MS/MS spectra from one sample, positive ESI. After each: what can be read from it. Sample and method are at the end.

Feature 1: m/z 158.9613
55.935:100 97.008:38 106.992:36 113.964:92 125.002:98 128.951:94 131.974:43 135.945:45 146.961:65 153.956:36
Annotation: Reads as inorganic or metal-containing ion. (p = 0.80). Elutes at 0.5 min.

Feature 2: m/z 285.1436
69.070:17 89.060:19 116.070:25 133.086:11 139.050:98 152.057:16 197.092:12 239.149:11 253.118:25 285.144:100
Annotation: [M+H]+ of C13H20N2O5, probably Palythene, CC=CNC1=C(OC)C(=NCC(=O)O)CC(O)(CO)C1. This scan alone may not settle the call. (p = 0.76). Elutes at 0.5 min.
Peaks: 69.070: C5H9+; 89.060: C4H9O2+; 116.070: C5H10NO2+; 133.086: C6H13O3+; 139.050: C6H7N2O2+; 197.092: C9H13N2O3+ loss of C4H8O2; 253.118: C12H17N2O4+ loss of CH4O; 285.144: C13H21N2O5+ (precursor)
Candidates for C13H20N2O5 [M+H]+, with the chance of each: Palythene, CC=CNC1=C(OC)C(=NCC(=O)O)CC(O)(CO)C1: 76%; other: 24%

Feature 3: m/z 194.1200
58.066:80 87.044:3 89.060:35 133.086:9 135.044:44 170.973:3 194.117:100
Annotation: Ion C11H16NO2+, likely [M+H]+ of C11H15NO2; structure open. (p = 0.82). Elutes at 0.5 min.
Peaks: 58.066: C3H8N+; 87.044: C4H7O2+; 135.044: C8H7O2+ loss of C3H9N; 194.117: C11H16NO2+ (precursor)
Candidates for C11H15NO2 [M+H]+, with the chance of each: Butyl 4-aminobenzoate, CCCCOC(=O)c1ccc(N)cc1: 20%; pentyl pyridine-4-carboxylate, CCCCCOC(=O)c1ccncc1: 4%; other: 76%

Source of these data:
Source given for the study: environmental samples
Acquired on: Q Exactive
Preparation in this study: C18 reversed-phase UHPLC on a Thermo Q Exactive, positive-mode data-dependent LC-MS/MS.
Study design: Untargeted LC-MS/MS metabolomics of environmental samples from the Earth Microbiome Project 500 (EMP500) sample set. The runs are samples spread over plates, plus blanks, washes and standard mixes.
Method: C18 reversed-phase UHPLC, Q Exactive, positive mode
Project: EMP 500 Metabolomics
MassIVE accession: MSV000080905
